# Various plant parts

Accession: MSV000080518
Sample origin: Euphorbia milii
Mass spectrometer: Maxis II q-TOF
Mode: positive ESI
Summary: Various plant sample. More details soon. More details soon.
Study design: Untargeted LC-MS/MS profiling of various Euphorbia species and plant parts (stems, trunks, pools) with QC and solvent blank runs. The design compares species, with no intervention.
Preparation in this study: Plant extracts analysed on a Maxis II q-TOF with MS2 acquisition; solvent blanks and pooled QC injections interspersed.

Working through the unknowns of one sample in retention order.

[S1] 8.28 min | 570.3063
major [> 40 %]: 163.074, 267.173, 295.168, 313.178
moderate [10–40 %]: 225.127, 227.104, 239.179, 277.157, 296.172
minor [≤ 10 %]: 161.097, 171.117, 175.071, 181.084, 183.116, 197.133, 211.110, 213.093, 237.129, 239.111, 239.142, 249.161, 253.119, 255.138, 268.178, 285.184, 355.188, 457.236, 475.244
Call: Best ion formula, uncertain: C30H45NNaO8+. This ion alone may not settle the call.
Assigned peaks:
161.097 = C11H13O+
171.117 = C13H15+
175.071 = C9H12NaO2+
197.133 = C15H17+
237.129 = C17H17O+
239.111 = C9H19O7+

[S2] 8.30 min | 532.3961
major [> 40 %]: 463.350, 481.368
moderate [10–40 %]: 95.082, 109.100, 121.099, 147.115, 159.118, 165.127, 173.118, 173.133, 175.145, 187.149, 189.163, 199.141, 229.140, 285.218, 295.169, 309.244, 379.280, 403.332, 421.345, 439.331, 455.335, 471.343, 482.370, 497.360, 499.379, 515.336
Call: Best ion formula, uncertain: C32H54NO5+. A better scan would help confirm this.

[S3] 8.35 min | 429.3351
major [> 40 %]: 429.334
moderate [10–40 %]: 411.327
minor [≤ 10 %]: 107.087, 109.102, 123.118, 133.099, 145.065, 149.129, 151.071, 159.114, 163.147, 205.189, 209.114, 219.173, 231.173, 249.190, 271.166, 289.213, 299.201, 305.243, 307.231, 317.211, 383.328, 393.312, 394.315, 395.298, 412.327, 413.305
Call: Ion C28H45O3+, likely [M+H]+ of C28H44O3; structure open.
Candidates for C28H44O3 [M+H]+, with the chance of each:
Ergosterol peroxide, CC(C)C(C)C=CC(C)C1CCC2C1(C)CCC1C23C=CC2(CC(O)CCC12C)OO3 (0.44)
other (0.56)
Assigned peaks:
107.087 = C8H11+
109.102 = C8H13+
123.118 = C9H15+
145.065 = C10H9O+
163.147 = C12H19+
219.173 = C15H23O+
231.173 = C16H23O+ (C12H22O2 lost)
271.166 = C18H23O2+ (C10H22O lost)
289.213 = C19H29O2+ (C9H16O lost)
299.201 = C20H27O2+ (C8H18O lost)
305.243 = C20H33O2+ (C8H12O lost)
317.211 = C20H29O3+ (C8H16 lost)
383.328 = C27H43O+ (CH2O2 lost)
393.312 = C28H41O+ (2 H2O lost)
395.298 = C27H39O2+ (CH6O lost)
411.327 = C28H43O2+ (H2O lost)
413.305 = C27H41O3+ (CH4 lost)
429.334 = C28H45O3+ precursor

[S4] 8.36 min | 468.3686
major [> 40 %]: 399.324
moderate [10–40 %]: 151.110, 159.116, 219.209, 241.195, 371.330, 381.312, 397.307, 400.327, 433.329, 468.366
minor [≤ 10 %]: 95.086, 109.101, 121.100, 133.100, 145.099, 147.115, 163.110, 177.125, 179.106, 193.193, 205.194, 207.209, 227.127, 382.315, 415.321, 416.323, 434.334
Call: Ion C27H50NO5+, likely [M+NH4]+ of C27H46O5; structure open.

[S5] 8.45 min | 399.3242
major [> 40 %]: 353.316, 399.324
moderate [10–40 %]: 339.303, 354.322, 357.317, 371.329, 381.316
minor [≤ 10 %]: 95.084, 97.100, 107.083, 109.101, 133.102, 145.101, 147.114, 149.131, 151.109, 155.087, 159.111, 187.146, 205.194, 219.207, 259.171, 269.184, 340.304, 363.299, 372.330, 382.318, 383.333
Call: Ion C27H43O2+, likely [M+H]+ of C27H42O2; structure open. A better scan would help confirm this.
Assigned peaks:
95.084 = C7H11+
97.100 = C7H13+
109.101 = C8H13+
145.101 = C11H13+
155.087 = C12H11+
187.146 = C14H19+
205.194 = C15H25+ (C12H18O2 lost)
259.171 = C17H23O2+ (C10H20 lost)
339.303 = C25H39+ (C2H4O2 lost)
353.316 = C26H41+ (CH2O2 lost)
357.317 = C25H41O+ (C2H2O lost)
371.329 = C26H43O+ (CO lost)
381.316 = C27H41O+ (H2O lost)
399.324 = C27H43O2+ precursor

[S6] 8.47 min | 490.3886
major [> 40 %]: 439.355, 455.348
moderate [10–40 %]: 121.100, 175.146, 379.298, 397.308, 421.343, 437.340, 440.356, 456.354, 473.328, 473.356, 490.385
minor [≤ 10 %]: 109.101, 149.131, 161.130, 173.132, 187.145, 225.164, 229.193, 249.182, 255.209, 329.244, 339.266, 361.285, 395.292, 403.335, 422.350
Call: Ion C30H52NO4+, likely [M+NH4]+ of C30H48O4; structure open.

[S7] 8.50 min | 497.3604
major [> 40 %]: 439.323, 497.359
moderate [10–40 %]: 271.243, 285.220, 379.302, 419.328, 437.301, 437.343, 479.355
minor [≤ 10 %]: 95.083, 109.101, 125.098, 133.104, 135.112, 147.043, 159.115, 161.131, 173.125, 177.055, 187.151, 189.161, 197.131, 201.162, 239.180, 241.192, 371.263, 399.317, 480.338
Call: Best ion formula, uncertain: C32H49O4+.
Assigned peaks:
109.101 = C8H13+
147.043 = C9H7O2+
159.115 = C12H15+
177.055 = C10H9O3+
197.131 = C15H17+
201.162 = C15H21+
239.180 = C18H23+
241.192 = C18H25+
271.243 = C20H31+
285.220 = C20H29O+
379.302 = C27H39O+ (C5H10O3 lost)
419.328 = C30H43O+ (C2H6O3 lost)
437.301 = C29H41O3+ (C3H8O lost)
437.343 = C30H45O2+ (C2H4O2 lost)
439.323 = C29H43O3+ (C3H6O lost)
479.355 = C32H47O3+ (H2O lost)
497.359 = C32H49O4+ precursor

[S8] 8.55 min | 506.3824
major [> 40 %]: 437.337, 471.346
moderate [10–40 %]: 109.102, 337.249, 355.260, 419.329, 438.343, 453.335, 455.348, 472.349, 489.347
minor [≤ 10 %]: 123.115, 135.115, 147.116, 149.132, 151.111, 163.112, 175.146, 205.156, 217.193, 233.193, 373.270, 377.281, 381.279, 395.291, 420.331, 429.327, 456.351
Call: Ion C30H52NO5+, likely [M+NH4]+ of C30H48O5; structure open.

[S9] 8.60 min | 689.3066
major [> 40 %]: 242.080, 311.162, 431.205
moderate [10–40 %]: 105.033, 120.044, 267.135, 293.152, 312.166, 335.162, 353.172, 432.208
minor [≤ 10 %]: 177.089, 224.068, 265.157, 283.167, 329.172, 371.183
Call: Formula: undetermined. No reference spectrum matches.

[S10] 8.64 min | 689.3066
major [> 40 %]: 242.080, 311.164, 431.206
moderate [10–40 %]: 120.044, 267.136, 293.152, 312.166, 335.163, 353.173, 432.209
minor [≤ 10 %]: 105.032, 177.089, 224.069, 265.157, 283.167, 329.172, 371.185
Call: Formula: undetermined. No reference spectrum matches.

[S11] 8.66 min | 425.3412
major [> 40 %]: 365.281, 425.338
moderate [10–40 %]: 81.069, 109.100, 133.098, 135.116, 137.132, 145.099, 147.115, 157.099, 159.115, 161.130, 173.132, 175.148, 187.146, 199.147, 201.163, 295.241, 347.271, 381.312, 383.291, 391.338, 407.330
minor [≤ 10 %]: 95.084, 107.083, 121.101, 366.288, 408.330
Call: Best ion formula, uncertain: C29H45O2+.
Assigned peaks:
81.069 = C6H9+
95.084 = C7H11+
109.100 = C8H13+
135.116 = C10H15+
137.132 = C10H17+
147.115 = C11H15+
157.099 = C12H13+
173.132 = C13H17+
175.148 = C13H19+
187.146 = C14H19+
199.147 = C15H19+
201.163 = C15H21+
295.241 = C22H31+ (C7H14O2 lost)
347.271 = C26H35+ (C3H10O2 lost)
365.281 = C26H37O+ (C3H8O lost)
381.312 = C27H41O+ (C2H4O lost)
383.291 = C26H39O2+ (C3H6 lost)
407.330 = C29H43O+ (H2O lost)
425.338 = C29H45O2+ precursor

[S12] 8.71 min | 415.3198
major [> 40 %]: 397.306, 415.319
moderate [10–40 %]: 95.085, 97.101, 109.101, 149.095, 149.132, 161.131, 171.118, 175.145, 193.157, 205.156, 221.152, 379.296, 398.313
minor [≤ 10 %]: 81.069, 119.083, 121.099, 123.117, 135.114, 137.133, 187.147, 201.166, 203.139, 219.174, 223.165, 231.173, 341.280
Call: Ion C27H43O3+, likely [M+H]+ of C27H42O3; structure open.
Assigned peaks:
81.069 = C6H9+
95.085 = C7H11+
97.101 = C7H13+
109.101 = C8H13+
123.117 = C9H15+
137.133 = C10H17+
149.095 = C10H13O+
171.118 = C13H15+
187.147 = C14H19+
193.157 = C13H21O+
201.166 = C15H21+
205.156 = C14H21O+
219.174 = C15H23O+ (C12H20O2 lost)
221.152 = C14H21O2+ (C13H22O lost)
231.173 = C16H23O+ (C11H20O2 lost)
341.280 = C24H37O+ (C3H6O2 lost)
379.296 = C27H39O+ (2 H2O lost)
397.306 = C27H41O2+ (H2O lost)
415.319 = C27H43O3+ precursor

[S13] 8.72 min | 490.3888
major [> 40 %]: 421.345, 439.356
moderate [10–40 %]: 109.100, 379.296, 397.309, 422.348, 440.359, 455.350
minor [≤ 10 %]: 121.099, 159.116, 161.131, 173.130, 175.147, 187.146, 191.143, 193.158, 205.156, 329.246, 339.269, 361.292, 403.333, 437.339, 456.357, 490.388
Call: Ion C30H52NO4+, likely [M+NH4]+ of C30H48O4; structure open.

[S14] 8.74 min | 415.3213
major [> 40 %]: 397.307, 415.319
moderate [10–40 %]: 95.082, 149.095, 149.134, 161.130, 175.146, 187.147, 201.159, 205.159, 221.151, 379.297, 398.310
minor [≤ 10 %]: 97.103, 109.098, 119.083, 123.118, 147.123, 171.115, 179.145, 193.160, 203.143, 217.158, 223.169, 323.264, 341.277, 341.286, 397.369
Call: Ion C27H43O3+, likely [M+H]+ of C27H42O3; structure open.
Assigned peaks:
123.118 = C9H15+
149.095 = C10H13O+
171.115 = C13H15+
187.147 = C14H19+
193.160 = C13H21O+
203.143 = C14H19O+
205.159 = C14H21O+
217.158 = C15H21O+ (C12H22O2 lost)
221.151 = C14H21O2+ (C13H22O lost)
223.169 = C14H23O2+ (C13H20O lost)
341.286 = C24H37O+ (C3H6O2 lost)
379.297 = C27H39O+ (2 H2O lost)
397.307 = C27H41O2+ (H2O lost)
415.319 = C27H43O3+ precursor

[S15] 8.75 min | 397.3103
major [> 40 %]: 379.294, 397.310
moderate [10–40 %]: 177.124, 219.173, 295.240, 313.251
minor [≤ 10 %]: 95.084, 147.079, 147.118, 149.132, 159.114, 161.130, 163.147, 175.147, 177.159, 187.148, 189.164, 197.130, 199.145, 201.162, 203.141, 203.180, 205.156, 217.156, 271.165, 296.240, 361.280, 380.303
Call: Composition C27H41O2+; not identified further.
Assigned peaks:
95.084 = C7H11+
147.079 = C10H11O+
147.118 = C11H15+
163.147 = C12H19+
175.147 = C13H19+
187.148 = C14H19+
189.164 = C14H21+
197.130 = C15H17+
201.162 = C15H21+ (C12H20O2 lost)
203.141 = C14H19O+ (C13H22O lost)
203.180 = C15H23+ (C12H18O2 lost)
217.156 = C15H21O+ (C12H20O lost)
219.173 = C15H23O+ (C12H18O lost)
295.240 = C22H31+ (C5H10O2 lost)
313.251 = C22H33O+ (C5H8O lost)
397.310 = C27H41O2+ precursor
